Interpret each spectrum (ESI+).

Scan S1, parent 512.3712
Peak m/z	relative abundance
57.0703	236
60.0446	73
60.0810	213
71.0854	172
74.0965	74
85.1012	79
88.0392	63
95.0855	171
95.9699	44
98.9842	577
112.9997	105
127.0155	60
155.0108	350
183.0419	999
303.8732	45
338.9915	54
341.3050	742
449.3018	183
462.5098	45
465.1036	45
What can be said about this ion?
Ion formula probably C25H55NO7P+. (p = 0.66). tR 266 s.
Fragment ions: m/z 57.0703 C4H9+; m/z 71.0854 C5H11+; m/z 85.1012 C6H13+; m/z 95.0855 C7H11+; m/z 98.9842 H4O4P+; m/z 112.9997 CH6O4P+; m/z 127.0155 C2H8O4P+; m/z 155.0108 C3H8O5P+; m/z 183.0419 C5H12O5P+; m/z 341.3050 C21H41O3+; m/z 449.3018 C23H46O6P+

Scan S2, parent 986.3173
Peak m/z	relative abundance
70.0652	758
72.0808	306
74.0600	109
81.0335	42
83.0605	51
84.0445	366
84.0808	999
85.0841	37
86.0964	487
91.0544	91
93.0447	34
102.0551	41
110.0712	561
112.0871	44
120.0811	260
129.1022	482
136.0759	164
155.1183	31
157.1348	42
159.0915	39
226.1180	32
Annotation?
By mass alone: 136.0759 C8H10NO+, 129.1022 C6H13N2O+, 120.0811 C8H10N+, 110.0712 C5H8N3+, 91.0544 C7H7+, 86.0964 C5H12N+, 84.0808 C5H10N+, 84.0445 C4H6NO+, 83.0605 C4H7N2+, 74.0600 C3H8NO+, 72.0808 C4H10N+, 70.0652 C4H8N+. Often a marker: 136.0759 (tyrosine immonium), 120.0811 (phenylalanine immonium), 110.0712 (histidine immonium); isomers are possible. tR 374 s.

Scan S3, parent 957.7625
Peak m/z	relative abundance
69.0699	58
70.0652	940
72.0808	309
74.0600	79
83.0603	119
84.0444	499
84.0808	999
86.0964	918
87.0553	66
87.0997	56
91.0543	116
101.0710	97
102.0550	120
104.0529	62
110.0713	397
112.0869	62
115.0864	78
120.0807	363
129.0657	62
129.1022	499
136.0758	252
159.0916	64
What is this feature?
By mass alone: 159.0916 C10H11N2+, 136.0758 C8H10NO+, 129.1022 C6H13N2O+, 129.0657 C5H9N2O2+, 120.0807 C8H10N+, 115.0864 C5H11N2O+, 112.0869 C5H10N3+, 110.0713 C5H8N3+, 102.0550 C4H8NO2+, 101.0710 C4H9N2O+, 91.0543 C7H7+, 87.0553 C3H7N2O+, 86.0964 C5H12N+, 84.0808 C5H10N+, 84.0444 C4H6NO+, 83.0603 C4H7N2+, 74.0600 C3H8NO+, 72.0808 C4H10N+, 70.0652 C4H8N+, 69.0699 C5H9+. Often a marker: 136.0758 (tyrosine immonium), 120.0807 (phenylalanine immonium), 110.0713 (histidine immonium); isomers are possible. tR 357 s.

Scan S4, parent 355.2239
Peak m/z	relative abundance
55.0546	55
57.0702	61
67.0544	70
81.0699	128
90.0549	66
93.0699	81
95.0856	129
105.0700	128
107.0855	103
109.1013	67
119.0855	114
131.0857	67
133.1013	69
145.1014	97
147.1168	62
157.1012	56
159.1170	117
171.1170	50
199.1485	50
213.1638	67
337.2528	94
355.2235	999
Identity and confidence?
Ion formula probably C21H32NaO3+. (p = 0.76). tR 194 s.
Fragment ions: m/z 55.0546 C4H7+; m/z 57.0702 C4H9+; m/z 67.0544 C5H7+; m/z 81.0699 C6H9+; m/z 93.0699 C7H9+; m/z 95.0856 C7H11+; m/z 105.0700 C8H9+; m/z 107.0855 C8H11+; m/z 109.1013 C8H13+; m/z 119.0855 C9H11+; m/z 131.0857 C10H11+; m/z 133.1013 C10H13+; m/z 145.1014 C11H13+; m/z 147.1168 C11H15+; m/z 157.1012 C12H13+; m/z 159.1170 C12H15+; m/z 171.1170 C13H15+; m/z 199.1485 C15H19+; m/z 213.1638 C16H21+; m/z 355.2235 C21H32NaO3+ precursor

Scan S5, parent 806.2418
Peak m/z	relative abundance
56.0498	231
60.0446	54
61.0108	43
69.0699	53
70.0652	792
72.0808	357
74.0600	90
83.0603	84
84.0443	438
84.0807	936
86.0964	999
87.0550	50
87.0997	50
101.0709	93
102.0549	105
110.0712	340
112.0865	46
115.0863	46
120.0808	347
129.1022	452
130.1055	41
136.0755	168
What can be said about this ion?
By mass alone: 136.0755 C8H10NO+, 129.1022 C6H13N2O+, 120.0808 C8H10N+, 110.0712 C5H8N3+, 102.0549 C4H8NO2+, 101.0709 C4H9N2O+, 87.0550 C3H7N2O+, 86.0964 C5H12N+, 84.0807 C5H10N+, 84.0443 C4H6NO+, 83.0603 C4H7N2+, 74.0600 C3H8NO+, 72.0808 C4H10N+, 70.0652 C4H8N+, 69.0699 C5H9+, 60.0446 C2H6NO+, 56.0498 C3H6N+. Often a marker: 136.0755 (tyrosine immonium), 120.0808 (phenylalanine immonium), 110.0712 (histidine immonium); isomers are possible. tR 353 s.

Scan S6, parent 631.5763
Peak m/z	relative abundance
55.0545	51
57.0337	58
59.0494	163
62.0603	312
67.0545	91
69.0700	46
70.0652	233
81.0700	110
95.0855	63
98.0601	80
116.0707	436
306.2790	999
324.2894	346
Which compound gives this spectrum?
Candidate ion formulas, none certain: C40H75N2O3+, score 0.56. Under C40H75N2O3+: main product ions: 324.2894 C20H38NO2+, 306.2790 C20H36NO+, 116.0707 C5H10NO2+, 98.0601 C5H8NO+, 95.0855 C7H11+, 81.0700 C6H9+, 70.0652 C4H8N+, 69.0700 C5H9+, 67.0545 C5H7+, 62.0603 C2H8NO+, 59.0494 C3H7O+, 57.0337 C3H5O+, 55.0545 C4H7+. tR 260 s.

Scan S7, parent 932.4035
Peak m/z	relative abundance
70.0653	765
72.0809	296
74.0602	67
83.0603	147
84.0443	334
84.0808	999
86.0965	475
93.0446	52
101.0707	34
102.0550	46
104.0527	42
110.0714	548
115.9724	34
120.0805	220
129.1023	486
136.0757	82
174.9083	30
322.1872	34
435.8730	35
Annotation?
By mass alone: 136.0757 C8H10NO+, 129.1023 C6H13N2O+, 120.0805 C8H10N+, 110.0714 C5H8N3+, 93.0446 C5H5N2+, 86.0965 C5H12N+, 84.0808 C5H10N+, 84.0443 C4H6NO+, 83.0603 C4H7N2+, 74.0602 C3H8NO+, 72.0809 C4H10N+, 70.0653 C4H8N+. Often a marker: 120.0805 (phenylalanine immonium), 110.0714 (histidine immonium), 86.0965 (leucine or isoleucine immonium); isomers are possible. tR 377 s.

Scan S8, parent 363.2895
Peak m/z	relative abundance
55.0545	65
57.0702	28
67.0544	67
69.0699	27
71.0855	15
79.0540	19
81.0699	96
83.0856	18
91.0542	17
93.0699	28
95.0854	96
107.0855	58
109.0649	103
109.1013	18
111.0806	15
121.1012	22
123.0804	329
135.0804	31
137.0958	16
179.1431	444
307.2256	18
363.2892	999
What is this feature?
[M+H]+ of C23H38O3; a weak lead is methyl 11-(3,4-dimethyl-5-pentylfuran-2-yl)undec-10-enoate, CCCCCc1oc(C=CCCCCCCCCC(=O)OC)c(C)c1C or something close to it. Class: Fatty Acyls. (p = 0.57). tR 329 s.
Fragment ions: m/z 55.0545 C4H7+; m/z 57.0702 C4H9+; m/z 67.0544 C5H7+; m/z 69.0699 C5H9+; m/z 79.0540 C6H7+; m/z 81.0699 C6H9+; m/z 93.0699 C7H9+; m/z 95.0854 C7H11+; m/z 107.0855 C8H11+; m/z 109.0649 C7H9O+; m/z 109.1013 C8H13+; m/z 121.1012 C9H13+; m/z 123.0804 C8H11O+; m/z 135.0804 C9H11O+; m/z 179.1431 C12H19O+; m/z 307.2256 C19H31O3+; m/z 363.2892 C23H39O3+ precursor
Structure candidates for C23H38O3 [M+H]+, most likely first: 0.57 methyl 11-(3,4-dimethyl-5-pentylfuran-2-yl)undec-10-enoate, CCCCCc1oc(C=CCCCCCCCCC(=O)OC)c(C)c1C; 0.43 not listed

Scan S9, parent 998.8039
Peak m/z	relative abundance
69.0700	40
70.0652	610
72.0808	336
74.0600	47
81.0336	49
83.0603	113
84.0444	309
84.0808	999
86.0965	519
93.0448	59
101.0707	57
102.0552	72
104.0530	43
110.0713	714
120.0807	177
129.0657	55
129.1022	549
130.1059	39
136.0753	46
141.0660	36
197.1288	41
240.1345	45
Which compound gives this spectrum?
By mass alone: 129.1022 C6H13N2O+, 129.0657 C5H9N2O2+, 120.0807 C8H10N+, 110.0713 C5H8N3+, 102.0552 C4H8NO2+, 101.0707 C4H9N2O+, 93.0448 C5H5N2+, 86.0965 C5H12N+, 84.0808 C5H10N+, 84.0444 C4H6NO+, 83.0603 C4H7N2+, 72.0808 C4H10N+, 70.0652 C4H8N+. Often a marker: 120.0807 (phenylalanine immonium), 110.0713 (histidine immonium), 86.0965 (leucine or isoleucine immonium); isomers are possible. tR 377 s.

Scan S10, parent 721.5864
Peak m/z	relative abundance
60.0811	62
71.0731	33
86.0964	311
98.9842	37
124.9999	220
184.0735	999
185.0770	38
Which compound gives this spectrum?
By mass alone: 86.0964 C5H12N+, 60.0811 C3H10N+. Candidate ion formulas, none certain: C39H82N2O7P+, score 0.33. tR 335 s.

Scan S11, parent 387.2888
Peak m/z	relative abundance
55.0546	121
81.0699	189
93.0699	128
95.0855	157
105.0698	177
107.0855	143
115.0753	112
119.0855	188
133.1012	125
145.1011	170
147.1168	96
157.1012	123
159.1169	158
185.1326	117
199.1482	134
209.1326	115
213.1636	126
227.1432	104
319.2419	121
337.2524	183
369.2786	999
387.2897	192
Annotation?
[M+H-2H2O]+ of C25H42O5; probably COC(=O)CCC(C)C1CCC2C3C(O)C(O)C4CC(O)CCC4(C)C3CCC12C or a near isomer. Class: Steroids and steroid derivatives. (p = 0.80). tR 181 s.
Fragment ions: m/z 55.0546 C4H7+; m/z 81.0699 C6H9+; m/z 93.0699 C7H9+; m/z 95.0855 C7H11+; m/z 105.0698 C8H9+; m/z 107.0855 C8H11+; m/z 115.0753 C6H11O2+; m/z 119.0855 C9H11+; m/z 133.1012 C10H13+; m/z 145.1011 C11H13+; m/z 147.1168 C11H15+; m/z 157.1012 C12H13+; m/z 159.1169 C12H15+; m/z 185.1326 C14H17+; m/z 199.1482 C15H19+; m/z 209.1326 C16H17+; m/z 213.1636 C16H21+; m/z 227.1432 C16H19O+; m/z 319.2419 C24H31+; m/z 337.2524 C24H33O+; m/z 369.2786 C25H37O2+; m/z 387.2897 C25H39O3+ precursor
Structure candidates, most likely first: 0.22 COC(=O)CCC(C)C1CCC2C3C(O)C(O)C4CC(O)CCC4(C)C3CCC12C as [M+H-2H2O]+; 0.08 COC(=O)CCC(C)C1CCC2C3C(O)CC4(O)CC(O)CCC4(C)C3CCC12C as [M+H-2H2O]+; 0.04 COC(=O)CCC(C)C1CCC2C3CC(=O)C4CC(O)CCC4(C)C3CCC12C as [M+H-H2O]+; 0.66 not listed

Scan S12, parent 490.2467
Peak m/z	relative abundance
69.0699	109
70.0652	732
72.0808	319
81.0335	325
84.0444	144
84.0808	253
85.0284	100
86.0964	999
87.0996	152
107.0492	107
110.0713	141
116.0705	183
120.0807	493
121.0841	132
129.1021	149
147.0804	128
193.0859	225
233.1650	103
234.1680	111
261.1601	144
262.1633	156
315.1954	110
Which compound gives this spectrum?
By mass alone: 129.1021 C6H13N2O+, 120.0807 C8H10N+, 116.0705 C5H10NO2+, 110.0713 C5H8N3+, 107.0492 C7H7O+, 86.0964 C5H12N+, 85.0284 C4H5O2+, 84.0808 C5H10N+, 84.0444 C4H6NO+, 81.0335 C5H5O+, 72.0808 C4H10N+, 70.0652 C4H8N+, 69.0699 C5H9+. Often a marker: 120.0807 (phenylalanine immonium), 86.0964 (leucine or isoleucine immonium), 84.0808 (lysine or pipecolate immonium); isomers are possible. tR 148 s.

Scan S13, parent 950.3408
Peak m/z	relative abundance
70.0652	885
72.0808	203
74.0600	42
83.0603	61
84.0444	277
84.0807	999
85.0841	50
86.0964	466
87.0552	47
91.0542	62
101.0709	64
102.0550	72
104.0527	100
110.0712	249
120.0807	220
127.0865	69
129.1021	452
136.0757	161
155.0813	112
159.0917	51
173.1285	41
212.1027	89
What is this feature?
By mass alone: 159.0917 C10H11N2+, 155.0813 C7H11N2O2+, 136.0757 C8H10NO+, 129.1021 C6H13N2O+, 127.0865 C6H11N2O+, 120.0807 C8H10N+, 110.0712 C5H8N3+, 102.0550 C4H8NO2+, 101.0709 C4H9N2O+, 91.0542 C7H7+, 86.0964 C5H12N+, 84.0807 C5H10N+, 84.0444 C4H6NO+, 83.0603 C4H7N2+, 72.0808 C4H10N+, 70.0652 C4H8N+. Often a marker: 136.0757 (tyrosine immonium), 120.0807 (phenylalanine immonium), 110.0712 (histidine immonium); isomers are possible. tR 365 s.

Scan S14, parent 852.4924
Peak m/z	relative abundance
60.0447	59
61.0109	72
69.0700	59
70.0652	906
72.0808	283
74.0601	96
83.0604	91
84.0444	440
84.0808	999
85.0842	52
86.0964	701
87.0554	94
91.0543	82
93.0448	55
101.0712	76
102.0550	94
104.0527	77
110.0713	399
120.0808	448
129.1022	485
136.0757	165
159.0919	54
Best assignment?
By mass alone: 159.0919 C10H11N2+, 136.0757 C8H10NO+, 129.1022 C6H13N2O+, 120.0808 C8H10N+, 110.0713 C5H8N3+, 102.0550 C4H8NO2+, 101.0712 C4H9N2O+, 93.0448 C5H5N2+, 91.0543 C7H7+, 87.0554 C3H7N2O+, 86.0964 C5H12N+, 84.0808 C5H10N+, 84.0444 C4H6NO+, 83.0604 C4H7N2+, 74.0601 C3H8NO+, 72.0808 C4H10N+, 70.0652 C4H8N+, 69.0700 C5H9+, 60.0447 C2H6NO+. Often a marker: 136.0757 (tyrosine immonium), 120.0808 (phenylalanine immonium), 110.0713 (histidine immonium); isomers are possible. tR 366 s.

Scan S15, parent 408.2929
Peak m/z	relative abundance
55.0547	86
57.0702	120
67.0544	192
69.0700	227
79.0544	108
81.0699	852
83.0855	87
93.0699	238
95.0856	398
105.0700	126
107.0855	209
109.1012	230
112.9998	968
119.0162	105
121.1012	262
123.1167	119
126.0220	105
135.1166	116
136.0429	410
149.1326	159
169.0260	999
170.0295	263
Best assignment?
Ion C24H42NO2S+, likely [M+H]+ of C24H41NO2S; structure open. This scan alone may not settle the call. (p = 0.84). tR 178 s.
Fragment ions: m/z 55.0547 C4H7+; m/z 57.0702 C4H9+; m/z 67.0544 C5H7+; m/z 69.0700 C5H9+; m/z 79.0544 C6H7+; m/z 81.0699 C6H9+; m/z 83.0855 C6H11+; m/z 93.0699 C7H9+; m/z 95.0856 C7H11+; m/z 105.0700 C8H9+; m/z 107.0855 C8H11+; m/z 109.1012 C8H13+; m/z 119.0162 C4H7O2S+; m/z 121.1012 C9H13+; m/z 123.1167 C9H15+; m/z 135.1166 C10H15+; m/z 136.0429 C4H10NO2S+; m/z 149.1326 C11H17+
Structure candidates for C24H41NO2S [M+H]+, most likely first: 0.28 COC(=O)C(N)CSCC=C(C)CCC=C(C)CCC=C(C)CCC=C(C)C; 0.03 COC(=O)C(CS)NCC=C(C)CCC=C(C)CCC=C(C)CCC=C(C)C; 0.03 COC(=O)C(N)CSC(C=C(C)CCC=C(C)C)CC=C(C)CCC=C(C)C; 0.66 not listed

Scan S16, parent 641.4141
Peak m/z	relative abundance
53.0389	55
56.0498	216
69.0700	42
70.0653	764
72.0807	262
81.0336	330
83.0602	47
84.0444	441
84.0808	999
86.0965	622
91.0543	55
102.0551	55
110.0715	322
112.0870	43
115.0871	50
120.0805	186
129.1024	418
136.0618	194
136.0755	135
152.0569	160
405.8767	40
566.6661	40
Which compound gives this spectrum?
By mass alone: 136.0755 C8H10NO+, 136.0618 C5H6N5+, 129.1024 C6H13N2O+, 120.0805 C8H10N+, 110.0715 C5H8N3+, 102.0551 C4H8NO2+, 91.0543 C7H7+, 86.0965 C5H12N+, 84.0808 C5H10N+, 84.0444 C4H6NO+, 81.0336 C5H5O+, 72.0807 C4H10N+, 70.0653 C4H8N+, 56.0498 C3H6N+, 53.0389 C4H5+. Often a marker: 136.0618 (protonated adenine), 120.0805 (phenylalanine immonium), 110.0715 (histidine immonium); isomers are possible. tR 366 s.

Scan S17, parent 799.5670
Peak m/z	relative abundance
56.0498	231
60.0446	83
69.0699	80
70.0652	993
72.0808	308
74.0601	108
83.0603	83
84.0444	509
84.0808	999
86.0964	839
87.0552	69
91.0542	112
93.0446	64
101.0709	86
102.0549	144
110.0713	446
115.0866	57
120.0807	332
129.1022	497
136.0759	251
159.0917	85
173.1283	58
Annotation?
By mass alone: 173.1283 C8H17N2O2+, 159.0917 C10H11N2+, 136.0759 C8H10NO+, 129.1022 C6H13N2O+, 120.0807 C8H10N+, 115.0866 C5H11N2O+, 110.0713 C5H8N3+, 102.0549 C4H8NO2+, 101.0709 C4H9N2O+, 93.0446 C5H5N2+, 91.0542 C7H7+, 87.0552 C3H7N2O+, 86.0964 C5H12N+, 84.0808 C5H10N+, 84.0444 C4H6NO+, 83.0603 C4H7N2+, 74.0601 C3H8NO+, 72.0808 C4H10N+, 70.0652 C4H8N+, 69.0699 C5H9+, 60.0446 C2H6NO+, 56.0498 C3H6N+. Often a marker: 136.0759 (tyrosine immonium), 120.0807 (phenylalanine immonium), 110.0713 (histidine immonium); isomers are possible. tR 362 s.

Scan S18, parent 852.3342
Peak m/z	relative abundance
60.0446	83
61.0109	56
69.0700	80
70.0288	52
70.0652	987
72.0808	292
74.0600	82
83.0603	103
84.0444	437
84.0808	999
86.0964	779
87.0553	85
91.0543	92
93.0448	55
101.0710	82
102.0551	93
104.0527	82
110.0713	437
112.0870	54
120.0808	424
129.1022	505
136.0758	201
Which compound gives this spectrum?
By mass alone: 136.0758 C8H10NO+, 129.1022 C6H13N2O+, 120.0808 C8H10N+, 112.0870 C5H10N3+, 110.0713 C5H8N3+, 102.0551 C4H8NO2+, 101.0710 C4H9N2O+, 93.0448 C5H5N2+, 91.0543 C7H7+, 87.0553 C3H7N2O+, 86.0964 C5H12N+, 84.0808 C5H10N+, 84.0444 C4H6NO+, 83.0603 C4H7N2+, 74.0600 C3H8NO+, 72.0808 C4H10N+, 70.0652 C4H8N+, 70.0288 C3H4NO+, 69.0700 C5H9+, 60.0446 C2H6NO+. Often a marker: 136.0758 (tyrosine immonium), 120.0808 (phenylalanine immonium), 110.0713 (histidine immonium); isomers are possible. tR 364 s.

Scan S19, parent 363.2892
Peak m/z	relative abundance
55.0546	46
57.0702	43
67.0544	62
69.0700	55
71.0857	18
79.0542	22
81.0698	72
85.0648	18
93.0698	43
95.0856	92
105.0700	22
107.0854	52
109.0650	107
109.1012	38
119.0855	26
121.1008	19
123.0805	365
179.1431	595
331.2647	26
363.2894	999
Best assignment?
[M+H]+ of C23H38O3; a weak lead is methyl 11-(3,4-dimethyl-5-pentylfuran-2-yl)undec-10-enoate, CCCCCc1oc(C=CCCCCCCCCC(=O)OC)c(C)c1C or something close to it. Class: Fatty Acyls. (p = 0.57). tR 307 s.
Fragment ions: m/z 55.0546 C4H7+; m/z 57.0702 C4H9+; m/z 67.0544 C5H7+; m/z 69.0700 C5H9+; m/z 81.0698 C6H9+; m/z 93.0698 C7H9+; m/z 95.0856 C7H11+; m/z 107.0854 C8H11+; m/z 109.0650 C7H9O+; m/z 109.1012 C8H13+; m/z 119.0855 C9H11+; m/z 123.0805 C8H11O+; m/z 179.1431 C12H19O+; m/z 363.2894 C23H39O3+ precursor
Structure candidates for C23H38O3 [M+H]+, most likely first: 0.57 methyl 11-(3,4-dimethyl-5-pentylfuran-2-yl)undec-10-enoate, CCCCCc1oc(C=CCCCCCCCCC(=O)OC)c(C)c1C; 0.43 not listed

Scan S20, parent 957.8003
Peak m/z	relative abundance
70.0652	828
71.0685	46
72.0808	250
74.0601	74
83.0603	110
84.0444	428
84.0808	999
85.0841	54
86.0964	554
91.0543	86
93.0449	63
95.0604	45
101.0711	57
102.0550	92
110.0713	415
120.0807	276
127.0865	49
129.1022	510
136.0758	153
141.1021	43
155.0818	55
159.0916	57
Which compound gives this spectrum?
By mass alone: 159.0916 C10H11N2+, 155.0818 C7H11N2O2+, 136.0758 C8H10NO+, 129.1022 C6H13N2O+, 120.0807 C8H10N+, 110.0713 C5H8N3+, 102.0550 C4H8NO2+, 101.0711 C4H9N2O+, 93.0449 C5H5N2+, 91.0543 C7H7+, 86.0964 C5H12N+, 84.0808 C5H10N+, 84.0444 C4H6NO+, 83.0603 C4H7N2+, 74.0601 C3H8NO+, 72.0808 C4H10N+, 70.0652 C4H8N+. Often a marker: 136.0758 (tyrosine immonium), 120.0807 (phenylalanine immonium), 110.0713 (histidine immonium); isomers are possible. tR 369 s.

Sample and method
Organism or sample type: Mus musculus
Instrument: Q Exactive
Preparation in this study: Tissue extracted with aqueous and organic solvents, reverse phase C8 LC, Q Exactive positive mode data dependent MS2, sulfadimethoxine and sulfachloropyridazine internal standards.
Sample: treatment: Trypanosoma cruzi infection; distance from anus: 35 cm; material: small intestine tissue; health: Chagas disease; method: C8 reverse phase, positive mode, Q Exactive ddMS2; time: 12 days post infection; setting: jejunum
Title: Mice GIMap Small-Intestine Positive
